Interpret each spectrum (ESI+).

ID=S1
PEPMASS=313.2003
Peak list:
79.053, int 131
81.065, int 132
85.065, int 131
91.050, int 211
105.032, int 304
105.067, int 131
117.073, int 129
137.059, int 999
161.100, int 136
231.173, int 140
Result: Best ion formula, uncertain: C17H29O5+. Some main peaks are unassigned, so the spectrum may be mixed. It comes off at 310 s.

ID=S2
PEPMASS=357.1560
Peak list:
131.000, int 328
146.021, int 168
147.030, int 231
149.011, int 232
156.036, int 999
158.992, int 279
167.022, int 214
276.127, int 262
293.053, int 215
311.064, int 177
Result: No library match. No confident formula. It comes off at 325 s.

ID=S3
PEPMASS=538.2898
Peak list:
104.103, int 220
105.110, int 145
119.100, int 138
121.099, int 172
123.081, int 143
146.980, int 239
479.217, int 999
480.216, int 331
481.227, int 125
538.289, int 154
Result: A weak lead: LPC 18:4, C26H46NO7P, [M+Na]+. It comes off at 338 s.

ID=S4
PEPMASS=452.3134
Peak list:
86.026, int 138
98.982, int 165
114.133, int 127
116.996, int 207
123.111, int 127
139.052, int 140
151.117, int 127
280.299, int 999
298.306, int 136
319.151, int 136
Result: Best ion formula, uncertain: C22H47NO6P+. It comes off at 402 s.

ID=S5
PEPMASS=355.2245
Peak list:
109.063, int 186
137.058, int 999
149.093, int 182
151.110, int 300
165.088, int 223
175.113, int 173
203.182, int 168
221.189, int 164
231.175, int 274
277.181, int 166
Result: Best ion formula, uncertain: C21H32NaO3+. It comes off at 408 s.

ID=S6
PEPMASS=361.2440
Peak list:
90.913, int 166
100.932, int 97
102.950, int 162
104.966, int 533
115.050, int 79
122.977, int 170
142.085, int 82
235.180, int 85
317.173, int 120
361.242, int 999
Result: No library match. No confident formula. Small ions: 115.050 C4H7N2O2+. It comes off at 419 s.

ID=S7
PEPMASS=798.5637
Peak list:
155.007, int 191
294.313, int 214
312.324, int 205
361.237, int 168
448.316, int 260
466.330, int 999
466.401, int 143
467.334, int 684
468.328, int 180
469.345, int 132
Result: A weak lead: PS 38:2, C44H82NO10P, [M+H-H2O]+. Confidence 0.57. It comes off at 421 s.
Peaks:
361.237: C22H33O4+
448.316: C27H44O5+•
466.330: C23H49NO6P+
466.401: C25H57NO4P+
467.334: C27H47O6+
469.345: C27H50O4P+

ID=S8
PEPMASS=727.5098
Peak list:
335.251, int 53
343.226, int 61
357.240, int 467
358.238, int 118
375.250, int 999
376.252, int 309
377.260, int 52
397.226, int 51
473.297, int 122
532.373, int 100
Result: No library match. Formula candidates: C39H71N2O10+ (score 0.12, explains 87%). It comes off at 438 s.

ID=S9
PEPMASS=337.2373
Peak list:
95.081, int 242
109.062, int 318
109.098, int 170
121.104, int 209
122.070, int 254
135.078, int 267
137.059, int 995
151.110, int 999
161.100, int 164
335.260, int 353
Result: Ion formula C20H33O4+; adduct and structure open. Some main peaks are unassigned, so the spectrum may be mixed. It comes off at 447 s.

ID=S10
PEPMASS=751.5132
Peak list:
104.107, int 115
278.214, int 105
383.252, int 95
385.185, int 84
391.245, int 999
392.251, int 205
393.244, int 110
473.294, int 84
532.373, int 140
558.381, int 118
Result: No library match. No confident formula. Small ions: 104.107 C5H14NO+. It comes off at 447 s.

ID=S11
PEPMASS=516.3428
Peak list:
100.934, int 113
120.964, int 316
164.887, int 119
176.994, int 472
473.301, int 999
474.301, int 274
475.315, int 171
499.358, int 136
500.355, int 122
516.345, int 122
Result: Best ion formula, uncertain: C25H52NNaO6P+. It comes off at 462 s.

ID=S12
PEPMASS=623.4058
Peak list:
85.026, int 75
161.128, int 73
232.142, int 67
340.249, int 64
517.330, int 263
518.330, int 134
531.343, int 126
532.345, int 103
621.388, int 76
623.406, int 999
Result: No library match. No confident formula. Neutral losses: C3H9NO2 to 532.345. It comes off at 507 s.

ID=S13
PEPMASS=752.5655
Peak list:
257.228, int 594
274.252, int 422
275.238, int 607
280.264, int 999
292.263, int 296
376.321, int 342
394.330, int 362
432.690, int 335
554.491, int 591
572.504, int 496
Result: Probably HexCer 37:4;O3, C43H77NO9, as [M+H]+. Confidence 0.86. It comes off at 581 s.
Peaks:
274.252: C19H32N+
275.238: C19H31O+
280.264: C18H34NO+
292.263: C19H34NO+
376.321: C24H42NO2+
394.330: C24H44NO3+
572.504: C37H66NO3+ (C6H12O6 lost)

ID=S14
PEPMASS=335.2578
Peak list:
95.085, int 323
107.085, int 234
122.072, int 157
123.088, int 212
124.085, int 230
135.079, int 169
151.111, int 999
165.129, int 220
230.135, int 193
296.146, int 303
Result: Best ion formula, uncertain: C21H35O3+. Some main peaks are unassigned, so the spectrum may be mixed. It comes off at 584 s.

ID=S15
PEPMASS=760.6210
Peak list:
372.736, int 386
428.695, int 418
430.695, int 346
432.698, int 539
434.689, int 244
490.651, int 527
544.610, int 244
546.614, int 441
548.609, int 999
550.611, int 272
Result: Best ion formula, uncertain: C43H87NO7P+. Some main peaks are unassigned, so the spectrum may be mixed. It comes off at 625 s.

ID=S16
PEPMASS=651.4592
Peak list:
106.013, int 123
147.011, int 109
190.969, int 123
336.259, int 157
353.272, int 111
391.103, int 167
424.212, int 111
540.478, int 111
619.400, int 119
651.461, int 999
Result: Best ion formula, uncertain: C39H64NaO6+. This ion alone may not settle the call. Some main peaks are unassigned, so the spectrum may be mixed. It comes off at 630 s.

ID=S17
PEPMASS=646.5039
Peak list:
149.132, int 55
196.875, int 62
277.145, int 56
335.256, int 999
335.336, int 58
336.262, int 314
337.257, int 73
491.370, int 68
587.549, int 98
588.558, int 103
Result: Best ion formula, uncertain: C39H68NO6+. It comes off at 630 s.

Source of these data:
Study organism: Porites
Acquired on: maXis
Method: maXis QTOF
Data set: Coral Interface Metabolomics
Keywords: Coral
